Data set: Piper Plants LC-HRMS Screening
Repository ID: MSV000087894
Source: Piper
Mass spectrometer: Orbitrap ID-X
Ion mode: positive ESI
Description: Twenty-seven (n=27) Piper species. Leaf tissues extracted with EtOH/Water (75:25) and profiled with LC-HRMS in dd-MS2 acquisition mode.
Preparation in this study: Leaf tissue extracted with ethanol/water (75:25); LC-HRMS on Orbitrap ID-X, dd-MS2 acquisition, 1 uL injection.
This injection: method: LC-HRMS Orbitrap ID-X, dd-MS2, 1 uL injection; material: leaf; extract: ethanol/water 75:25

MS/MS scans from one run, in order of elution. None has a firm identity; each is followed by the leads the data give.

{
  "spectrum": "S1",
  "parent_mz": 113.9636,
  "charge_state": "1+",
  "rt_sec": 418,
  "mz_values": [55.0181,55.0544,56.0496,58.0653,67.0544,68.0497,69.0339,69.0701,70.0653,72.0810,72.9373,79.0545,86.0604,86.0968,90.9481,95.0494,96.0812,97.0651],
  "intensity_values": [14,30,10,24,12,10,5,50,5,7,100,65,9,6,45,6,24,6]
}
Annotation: Probably not a sample metabolite as such: iron adduct ion, FeC2H4NO+. This scan alone may not settle the call.

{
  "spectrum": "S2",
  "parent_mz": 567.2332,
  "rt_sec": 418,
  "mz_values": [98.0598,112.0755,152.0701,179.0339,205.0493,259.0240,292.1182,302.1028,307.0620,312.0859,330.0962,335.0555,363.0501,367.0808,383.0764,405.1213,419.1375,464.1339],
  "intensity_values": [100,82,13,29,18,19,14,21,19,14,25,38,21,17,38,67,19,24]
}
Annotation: Ion formula probably C30H35N2O9+.
Peak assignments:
- m/z 98.0598 C5H8NO+
- m/z 112.0755 C6H10NO+
- m/z 152.0701 C8H10NO2+
- m/z 179.0339 C9H7O4+
- m/z 205.0493 C11H9O4+
- m/z 259.0240 C13H7O6+
- m/z 292.1182 C15H18NO5+
- m/z 302.1028 C16H16NO5+
- m/z 312.0859 C17H14NO5+
- m/z 330.0962 C17H16NO6+
- m/z 335.0555 C19H11O6+
- m/z 363.0501 C20H11O7+
- m/z 367.0808 C20H15O7+
- m/z 383.0764 C20H15O8+
- m/z 405.1213 C23H19NO6+•
- m/z 419.1375 C27H19N2O3+
- m/z 464.1339 C25H22NO8+

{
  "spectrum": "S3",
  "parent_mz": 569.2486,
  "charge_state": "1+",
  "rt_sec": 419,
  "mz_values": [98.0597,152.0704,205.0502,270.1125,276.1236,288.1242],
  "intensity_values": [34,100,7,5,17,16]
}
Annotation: Fragments with one fitting formula: 152.0704 C8H10NO2+, 98.0597 C5H8NO+.

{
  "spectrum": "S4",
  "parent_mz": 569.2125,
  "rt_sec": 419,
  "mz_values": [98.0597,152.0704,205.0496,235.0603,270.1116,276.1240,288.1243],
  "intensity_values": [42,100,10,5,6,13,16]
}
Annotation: Fragments with one fitting formula: 152.0704 C8H10NO2+, 98.0597 C5H8NO+.

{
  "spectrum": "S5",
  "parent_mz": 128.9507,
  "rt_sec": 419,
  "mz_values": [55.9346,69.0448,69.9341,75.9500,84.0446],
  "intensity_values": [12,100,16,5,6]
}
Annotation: Ion formula probably C2H3Cl2O2+. The call may need more than this one scan. Much of the strong signal is not assigned to this ion.

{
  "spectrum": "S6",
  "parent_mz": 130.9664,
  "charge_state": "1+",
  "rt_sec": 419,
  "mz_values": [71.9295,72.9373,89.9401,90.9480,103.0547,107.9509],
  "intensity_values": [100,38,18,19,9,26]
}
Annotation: Reads as inorganic or metal-containing ion.

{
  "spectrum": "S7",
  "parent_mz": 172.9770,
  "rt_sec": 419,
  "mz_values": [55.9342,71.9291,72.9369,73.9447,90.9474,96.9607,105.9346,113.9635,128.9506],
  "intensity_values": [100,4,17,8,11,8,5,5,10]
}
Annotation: Reads as inorganic or metal-containing ion.

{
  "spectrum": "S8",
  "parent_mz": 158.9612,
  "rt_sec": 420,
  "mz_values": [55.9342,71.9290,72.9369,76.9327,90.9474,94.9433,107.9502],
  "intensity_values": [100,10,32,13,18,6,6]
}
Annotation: Reads as inorganic or metal-containing ion.

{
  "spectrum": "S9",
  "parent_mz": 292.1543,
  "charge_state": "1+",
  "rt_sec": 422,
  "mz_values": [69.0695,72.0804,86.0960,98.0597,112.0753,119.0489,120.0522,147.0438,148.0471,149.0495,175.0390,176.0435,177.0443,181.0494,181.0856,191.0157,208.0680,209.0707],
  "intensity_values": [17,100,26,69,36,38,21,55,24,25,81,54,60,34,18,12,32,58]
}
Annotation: C16H22NO4+; most likely C16H21NO4 as [M+H]+. No structure assigned.
Peak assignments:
- m/z 69.0695 C5H9+
- m/z 72.0804 C4H10N+
- m/z 86.0960 C5H12N+
- m/z 98.0597 C5H8NO+
- m/z 112.0753 C6H10NO+
- m/z 119.0489 C8H7O+
- m/z 147.0438 C9H7O2+
- m/z 175.0390 C10H7O3+
- m/z 181.0494 C9H9O4+
- m/z 181.0856 C10H13O3+
Chance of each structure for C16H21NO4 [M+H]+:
- COc1cc(C=CC(=O)N2CCCCC2)cc(OC)c1O (44%)
- 1-pyrrolidin-1-yl-3-(3,4,5-trimethoxyphenyl)prop-2-en-1-one, COc1cc(C=CC(=O)N2CCCC2)cc(OC)c1OC (6%)
- other (50%)

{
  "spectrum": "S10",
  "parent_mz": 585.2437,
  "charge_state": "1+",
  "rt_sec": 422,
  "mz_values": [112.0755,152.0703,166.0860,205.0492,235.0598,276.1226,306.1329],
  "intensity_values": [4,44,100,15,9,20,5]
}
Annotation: Fragments with one fitting formula: 152.0703 C8H10NO2+. Candidate ion formulas, none certain: C30H37N2O10+ (100% of fragment height).

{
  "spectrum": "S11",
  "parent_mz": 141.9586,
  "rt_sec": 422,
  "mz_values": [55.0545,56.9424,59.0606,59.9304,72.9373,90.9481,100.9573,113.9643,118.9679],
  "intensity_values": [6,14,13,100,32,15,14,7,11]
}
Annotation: Reads as inorganic or metal-containing ion.

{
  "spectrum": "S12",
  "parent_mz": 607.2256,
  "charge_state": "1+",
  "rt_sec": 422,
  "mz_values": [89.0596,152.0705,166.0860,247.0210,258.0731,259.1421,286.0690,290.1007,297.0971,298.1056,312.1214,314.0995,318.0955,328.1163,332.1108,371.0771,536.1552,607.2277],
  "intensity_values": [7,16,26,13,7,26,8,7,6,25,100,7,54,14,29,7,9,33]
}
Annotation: Fragments with one fitting formula: 152.0705 C8H10NO2+, 89.0596 C4H9O2+.

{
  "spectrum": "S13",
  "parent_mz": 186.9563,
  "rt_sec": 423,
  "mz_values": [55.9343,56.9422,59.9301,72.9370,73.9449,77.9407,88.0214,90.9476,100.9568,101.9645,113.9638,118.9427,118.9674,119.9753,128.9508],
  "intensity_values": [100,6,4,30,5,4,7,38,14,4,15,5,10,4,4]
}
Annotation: Reads as inorganic or metal-containing ion.

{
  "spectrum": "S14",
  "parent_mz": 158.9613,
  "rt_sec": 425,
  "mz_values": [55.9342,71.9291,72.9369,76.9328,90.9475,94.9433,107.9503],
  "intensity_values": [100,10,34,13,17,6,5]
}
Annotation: Reads as inorganic or metal-containing ion.

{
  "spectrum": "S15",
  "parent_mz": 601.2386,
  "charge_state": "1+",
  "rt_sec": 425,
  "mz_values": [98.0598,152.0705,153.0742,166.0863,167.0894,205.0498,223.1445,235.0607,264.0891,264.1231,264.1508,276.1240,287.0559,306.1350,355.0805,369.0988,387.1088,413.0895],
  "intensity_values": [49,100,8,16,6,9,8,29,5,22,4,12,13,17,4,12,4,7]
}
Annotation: Fragments with one fitting formula: 166.0863 C9H12NO2+, 152.0705 C8H10NO2+, 98.0598 C5H8NO+.
